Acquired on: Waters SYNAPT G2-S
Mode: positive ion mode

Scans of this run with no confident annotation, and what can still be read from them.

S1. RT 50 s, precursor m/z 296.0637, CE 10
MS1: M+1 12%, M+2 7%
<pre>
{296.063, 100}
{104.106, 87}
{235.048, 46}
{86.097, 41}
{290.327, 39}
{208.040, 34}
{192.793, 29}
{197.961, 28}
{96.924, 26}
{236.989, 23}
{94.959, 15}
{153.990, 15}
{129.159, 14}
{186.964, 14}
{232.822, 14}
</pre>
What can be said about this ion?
Ion formula C8H20KNO6P+; adduct and structure open. This ion alone may not settle the call.

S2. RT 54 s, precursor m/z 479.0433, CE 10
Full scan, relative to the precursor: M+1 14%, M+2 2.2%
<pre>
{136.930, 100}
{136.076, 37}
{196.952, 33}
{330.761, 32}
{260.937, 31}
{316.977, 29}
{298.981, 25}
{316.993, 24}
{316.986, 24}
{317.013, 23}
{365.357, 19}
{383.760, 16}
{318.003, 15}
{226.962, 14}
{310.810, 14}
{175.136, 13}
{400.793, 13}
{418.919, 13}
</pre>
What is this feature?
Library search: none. No formula scored well. Mass differences fit C6H10O5 to 316.993, C6H12O6 to 298.981.

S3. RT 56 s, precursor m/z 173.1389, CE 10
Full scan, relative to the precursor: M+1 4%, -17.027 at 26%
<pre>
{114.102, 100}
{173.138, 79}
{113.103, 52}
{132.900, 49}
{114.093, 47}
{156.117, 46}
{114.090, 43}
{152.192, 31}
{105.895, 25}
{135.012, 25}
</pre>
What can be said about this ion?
Best ion formula, uncertain: C7H17N4O+. The call may need more than this one scan. Some main peaks are unassigned, so the spectrum may be mixed.

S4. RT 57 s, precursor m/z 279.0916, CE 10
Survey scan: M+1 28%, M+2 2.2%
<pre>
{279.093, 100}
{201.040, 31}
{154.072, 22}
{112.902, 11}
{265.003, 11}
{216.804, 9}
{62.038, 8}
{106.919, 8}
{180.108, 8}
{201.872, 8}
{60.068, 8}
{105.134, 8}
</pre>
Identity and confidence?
Best ion formula, uncertain: C18H16OP+.

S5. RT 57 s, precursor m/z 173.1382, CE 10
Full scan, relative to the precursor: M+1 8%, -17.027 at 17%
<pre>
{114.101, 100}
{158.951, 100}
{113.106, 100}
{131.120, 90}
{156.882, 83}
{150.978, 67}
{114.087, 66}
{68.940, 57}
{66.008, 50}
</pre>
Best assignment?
Best ion formula, uncertain: C7H17N4O+. Some main peaks are unassigned, so the spectrum may be mixed.

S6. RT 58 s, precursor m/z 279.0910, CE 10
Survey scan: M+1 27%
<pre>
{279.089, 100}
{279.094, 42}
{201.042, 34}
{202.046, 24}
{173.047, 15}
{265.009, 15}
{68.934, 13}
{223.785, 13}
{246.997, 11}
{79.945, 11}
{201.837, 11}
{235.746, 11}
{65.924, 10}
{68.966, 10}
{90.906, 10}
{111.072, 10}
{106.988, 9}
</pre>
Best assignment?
Best ion formula, uncertain: C18H16OP+. Some main peaks are unassigned, so the spectrum may be mixed.

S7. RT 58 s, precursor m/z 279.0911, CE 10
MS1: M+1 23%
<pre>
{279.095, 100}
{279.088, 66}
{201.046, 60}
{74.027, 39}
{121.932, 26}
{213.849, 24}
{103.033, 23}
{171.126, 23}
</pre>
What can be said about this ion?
[M+H]+ of C18H15OP; best candidate, uncertain: Triphenylphosphine oxide, O=P(c1ccccc1)(c1ccccc1)c1ccccc1. Class: Benzene and substituted derivatives.
Possible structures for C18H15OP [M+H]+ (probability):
  0.64 Triphenylphosphine oxide, O=P(c1ccccc1)(c1ccccc1)c1ccccc1
  0.36 something else
Annotated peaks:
  201.046 C12H10OP+ (loss of C6H6)
  279.095 precursor

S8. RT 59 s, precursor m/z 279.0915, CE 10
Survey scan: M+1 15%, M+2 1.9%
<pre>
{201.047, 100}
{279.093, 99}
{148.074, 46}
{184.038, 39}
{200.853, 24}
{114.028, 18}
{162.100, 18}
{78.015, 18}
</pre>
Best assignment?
Ion formula C18H16OP+; adduct and structure open. This scan alone may not settle the call.

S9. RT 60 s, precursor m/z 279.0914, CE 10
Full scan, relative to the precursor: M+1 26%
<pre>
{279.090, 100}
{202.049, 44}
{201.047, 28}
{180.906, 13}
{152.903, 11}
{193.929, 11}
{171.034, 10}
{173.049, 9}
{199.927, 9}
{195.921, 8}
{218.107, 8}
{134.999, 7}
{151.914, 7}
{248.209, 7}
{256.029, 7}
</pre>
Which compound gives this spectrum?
Ion formula C18H16OP+; adduct and structure open.

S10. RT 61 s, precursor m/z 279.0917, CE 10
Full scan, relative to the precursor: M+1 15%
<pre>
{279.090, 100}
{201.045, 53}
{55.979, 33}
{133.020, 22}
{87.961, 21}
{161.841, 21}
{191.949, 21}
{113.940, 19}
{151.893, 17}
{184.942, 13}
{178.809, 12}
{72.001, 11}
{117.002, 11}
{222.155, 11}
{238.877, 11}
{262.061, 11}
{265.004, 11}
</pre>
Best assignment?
[M+H]+ of C18H15OP; best candidate, uncertain: Triphenylphosphine oxide, O=P(c1ccccc1)(c1ccccc1)c1ccccc1. Some main peaks are unassigned, so the spectrum may be mixed.

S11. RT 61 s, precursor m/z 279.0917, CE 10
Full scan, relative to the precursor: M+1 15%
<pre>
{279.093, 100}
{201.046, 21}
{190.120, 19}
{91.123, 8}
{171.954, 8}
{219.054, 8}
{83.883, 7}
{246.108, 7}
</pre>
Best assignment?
[M+H]+ of C18H15OP; best candidate, uncertain: Triphenylphosphine oxide, O=P(c1ccccc1)(c1ccccc1)c1ccccc1.

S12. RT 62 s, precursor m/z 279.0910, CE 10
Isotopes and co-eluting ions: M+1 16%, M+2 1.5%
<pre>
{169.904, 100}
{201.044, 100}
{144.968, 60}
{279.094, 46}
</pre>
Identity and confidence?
Ion formula C18H16OP+; adduct and structure open. This scan alone may not settle the call. Some main peaks are unassigned, so the spectrum may be mixed.

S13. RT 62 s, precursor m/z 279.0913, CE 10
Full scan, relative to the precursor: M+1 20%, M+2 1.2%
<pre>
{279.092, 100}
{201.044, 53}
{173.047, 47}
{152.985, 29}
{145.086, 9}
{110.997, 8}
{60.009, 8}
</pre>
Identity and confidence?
Ion formula C18H16OP+; adduct and structure open. This scan alone may not settle the call. Some main peaks are unassigned, so the spectrum may be mixed.

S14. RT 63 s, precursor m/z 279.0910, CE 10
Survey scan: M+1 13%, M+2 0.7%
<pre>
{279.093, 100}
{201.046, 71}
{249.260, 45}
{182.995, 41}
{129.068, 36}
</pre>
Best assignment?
Tentatively Triphenylphosphine oxide, O=P(c1ccccc1)(c1ccccc1)c1ccccc1 or a related isomer (C18H15OP, [M+H]+).

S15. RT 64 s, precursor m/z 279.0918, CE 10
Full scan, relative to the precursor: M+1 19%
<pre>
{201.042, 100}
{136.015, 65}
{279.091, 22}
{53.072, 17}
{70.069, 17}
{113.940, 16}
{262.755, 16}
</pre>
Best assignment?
Ion formula C18H16OP+; adduct and structure open. This scan alone may not settle the call. Some main peaks are unassigned, so the spectrum may be mixed.

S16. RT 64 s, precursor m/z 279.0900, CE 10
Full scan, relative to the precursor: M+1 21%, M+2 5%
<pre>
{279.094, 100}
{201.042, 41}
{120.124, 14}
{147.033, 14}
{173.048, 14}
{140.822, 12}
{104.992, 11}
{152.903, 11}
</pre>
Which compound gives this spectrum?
Best ion formula, uncertain: C18H16OP+. Some main peaks are unassigned, so the spectrum may be mixed.

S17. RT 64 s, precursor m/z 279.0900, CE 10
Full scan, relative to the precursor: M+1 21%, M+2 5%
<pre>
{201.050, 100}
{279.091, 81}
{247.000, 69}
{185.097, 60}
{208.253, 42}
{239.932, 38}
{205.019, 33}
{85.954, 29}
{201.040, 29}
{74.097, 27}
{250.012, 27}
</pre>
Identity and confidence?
Ion formula C18H16OP+; adduct and structure open. This scan alone may not settle the call. Some main peaks are unassigned, so the spectrum may be mixed.

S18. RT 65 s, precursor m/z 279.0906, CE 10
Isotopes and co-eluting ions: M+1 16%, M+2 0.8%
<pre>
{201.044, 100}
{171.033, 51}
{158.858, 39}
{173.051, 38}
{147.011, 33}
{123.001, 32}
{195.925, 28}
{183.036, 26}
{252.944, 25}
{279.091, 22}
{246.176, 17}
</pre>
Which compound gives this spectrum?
Best ion formula, uncertain: C18H16OP+. This scan alone may not settle the call. Some main peaks are unassigned, so the spectrum may be mixed.

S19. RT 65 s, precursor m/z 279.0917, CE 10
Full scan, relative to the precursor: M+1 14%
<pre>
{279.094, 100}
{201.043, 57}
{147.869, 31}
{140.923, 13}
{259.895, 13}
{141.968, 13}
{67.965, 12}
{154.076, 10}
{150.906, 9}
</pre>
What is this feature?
Best ion formula, uncertain: C18H16OP+. Some main peaks are unassigned, so the spectrum may be mixed.

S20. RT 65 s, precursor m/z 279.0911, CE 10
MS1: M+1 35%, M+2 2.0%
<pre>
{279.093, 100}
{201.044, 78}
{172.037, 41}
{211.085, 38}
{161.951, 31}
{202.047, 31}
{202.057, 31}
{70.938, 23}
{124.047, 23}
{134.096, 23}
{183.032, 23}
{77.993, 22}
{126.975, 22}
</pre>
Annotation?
Ion formula C18H16OP+; adduct and structure open. Some main peaks are unassigned, so the spectrum may be mixed.

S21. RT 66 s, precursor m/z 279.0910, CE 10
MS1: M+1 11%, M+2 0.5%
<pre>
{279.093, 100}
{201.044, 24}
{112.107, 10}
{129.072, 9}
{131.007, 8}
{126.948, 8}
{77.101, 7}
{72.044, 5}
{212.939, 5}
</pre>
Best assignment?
Best ion formula, uncertain: C18H16OP+.

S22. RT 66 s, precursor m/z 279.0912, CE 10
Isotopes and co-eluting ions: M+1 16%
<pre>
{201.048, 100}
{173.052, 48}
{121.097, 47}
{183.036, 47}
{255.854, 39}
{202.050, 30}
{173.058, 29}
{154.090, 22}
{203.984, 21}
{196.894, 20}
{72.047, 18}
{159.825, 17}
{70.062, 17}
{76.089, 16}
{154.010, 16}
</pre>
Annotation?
Ion formula C18H16OP+; adduct and structure open. Some main peaks are unassigned, so the spectrum may be mixed.
